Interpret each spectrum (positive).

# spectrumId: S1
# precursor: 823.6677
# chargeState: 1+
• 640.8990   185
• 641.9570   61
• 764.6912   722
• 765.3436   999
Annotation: Ion formula C46H93N2NaO6P+; adduct and structure open. A better scan would help confirm this. Much of the strong signal is not assigned to this ion. RT = 1421 s

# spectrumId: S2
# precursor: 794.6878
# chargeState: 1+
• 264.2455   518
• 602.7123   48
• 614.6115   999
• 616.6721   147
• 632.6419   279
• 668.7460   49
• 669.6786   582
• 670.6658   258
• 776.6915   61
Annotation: A weak lead: HexCer 42:1;O2, C48H93NO8, [M+H-H2O]+. Estimated probability 0.67. RT = 1475 s.
Peak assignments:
614.6115 C38H80NO4+
669.6786 C43H89O4+
670.6658 C46H86O2+•

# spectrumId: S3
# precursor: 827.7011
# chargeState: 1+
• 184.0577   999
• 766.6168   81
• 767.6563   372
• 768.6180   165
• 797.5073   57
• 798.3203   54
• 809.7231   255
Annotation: Ion formula probably C48H96N2O6P+. A better scan would help confirm this. Much of the strong signal is not assigned to this ion. RT = 1423 s

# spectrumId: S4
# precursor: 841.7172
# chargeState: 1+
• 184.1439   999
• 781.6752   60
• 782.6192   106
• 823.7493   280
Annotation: Ion formula probably C49H98N2O6P+. A better scan would help confirm this. Much of the strong signal is not assigned to this ion. RT = 1446 s

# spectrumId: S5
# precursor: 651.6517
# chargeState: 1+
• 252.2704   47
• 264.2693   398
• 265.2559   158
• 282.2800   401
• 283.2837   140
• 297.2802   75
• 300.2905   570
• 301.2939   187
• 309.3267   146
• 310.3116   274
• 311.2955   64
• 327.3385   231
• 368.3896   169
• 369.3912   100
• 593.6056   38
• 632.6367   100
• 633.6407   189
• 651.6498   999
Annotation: Reads as inorganic or metal-containing ion. A better scan would help confirm this. Estimated probability 0.78. RT = 1436 s

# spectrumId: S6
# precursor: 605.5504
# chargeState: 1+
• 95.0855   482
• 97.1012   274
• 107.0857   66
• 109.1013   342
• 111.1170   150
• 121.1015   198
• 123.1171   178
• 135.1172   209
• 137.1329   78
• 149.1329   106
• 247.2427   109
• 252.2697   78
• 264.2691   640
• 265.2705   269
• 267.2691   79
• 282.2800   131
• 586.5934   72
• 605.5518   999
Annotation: Ion formula probably C39H73O4+. Class: Glycerolipids. A better scan would help confirm this. Estimated probability 0.89. RT = 1459 s.
Peak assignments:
95.0855 C7H11+
97.1012 C7H13+
107.0857 C8H11+
109.1013 C8H13+
111.1170 C8H15+
121.1015 C9H13+
123.1171 C9H15+
135.1172 C10H15+
137.1329 C10H17+
149.1329 C11H17+
247.2427 C18H31+
267.2691 C18H35O+
605.5518 precursor

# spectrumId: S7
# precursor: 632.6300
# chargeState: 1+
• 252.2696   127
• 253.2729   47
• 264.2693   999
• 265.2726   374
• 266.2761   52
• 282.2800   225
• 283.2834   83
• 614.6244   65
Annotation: Reads as inorganic or metal-containing ion. A better scan would help confirm this. Estimated probability 0.77. RT = 1466 s

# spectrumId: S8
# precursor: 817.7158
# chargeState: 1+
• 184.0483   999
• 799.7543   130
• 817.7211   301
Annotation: Ion formula C47H98N2O6P+; adduct and structure open. A better scan would help confirm this. RT = 1473 s

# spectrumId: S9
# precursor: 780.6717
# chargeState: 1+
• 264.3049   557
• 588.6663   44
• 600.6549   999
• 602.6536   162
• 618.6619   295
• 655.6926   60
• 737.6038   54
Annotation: Ion formula C47H90NO7+; adduct and structure open. A better scan would help confirm this. RT = 1439 s

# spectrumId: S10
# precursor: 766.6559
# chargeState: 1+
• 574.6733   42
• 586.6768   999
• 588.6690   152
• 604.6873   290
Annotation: Ion formula C46H88NO7+; adduct and structure open. A better scan would help confirm this. Much of the strong signal is not assigned to this ion. RT = 1411 s

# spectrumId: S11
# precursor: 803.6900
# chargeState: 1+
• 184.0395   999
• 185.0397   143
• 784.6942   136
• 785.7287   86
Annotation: Ion formula probably C46H94N2O6P+. The selected precursor is its M+2 isotope peak. RT = 1431 s

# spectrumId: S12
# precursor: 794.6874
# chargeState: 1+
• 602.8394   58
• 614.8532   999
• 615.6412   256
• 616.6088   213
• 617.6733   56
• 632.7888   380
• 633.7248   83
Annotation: Ion formula C48H92NO7+; adduct and structure open. A better scan would help confirm this. Much of the strong signal is not assigned to this ion. RT = 1463 s

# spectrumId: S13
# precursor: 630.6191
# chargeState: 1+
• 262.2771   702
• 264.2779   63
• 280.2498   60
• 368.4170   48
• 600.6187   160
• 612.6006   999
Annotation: Ion formula probably C42H80NO2+. A better scan would help confirm this. RT = 1477 s

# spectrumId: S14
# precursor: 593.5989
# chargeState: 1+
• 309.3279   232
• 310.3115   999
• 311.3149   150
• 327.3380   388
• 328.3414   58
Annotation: [M+H]+ of C38H76N2O2; probably CCCCCCCCCCCCCCCCCC(=O)NCCNC(=O)CCCCCCCCCCCCCCCCC or a near isomer. Class: Fatty Acyls. Estimated probability 0.75. RT = 1433 s.
Peak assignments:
309.3279 C20H41N2+
310.3115 C20H40NO+
327.3380 C20H43N2O+
Chance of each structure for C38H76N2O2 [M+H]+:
CCCCCCCCCCCCCCCCCC(=O)NCCNC(=O)CCCCCCCCCCCCCCCCC, p=0.75
something else, p=0.25

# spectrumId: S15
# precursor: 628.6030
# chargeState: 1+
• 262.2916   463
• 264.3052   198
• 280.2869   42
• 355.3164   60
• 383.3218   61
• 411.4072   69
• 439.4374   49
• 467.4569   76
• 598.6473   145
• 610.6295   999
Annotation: Reads as inorganic or metal-containing ion. Estimated probability 0.80. RT = 1418 s

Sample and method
Mass spectrometer: LTQ Velos ETD
Study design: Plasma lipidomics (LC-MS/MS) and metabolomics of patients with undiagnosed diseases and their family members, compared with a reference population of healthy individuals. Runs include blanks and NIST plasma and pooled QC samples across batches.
Method: LC-MS/MS lipidomics, positive mode
Run type: pooled QC
Data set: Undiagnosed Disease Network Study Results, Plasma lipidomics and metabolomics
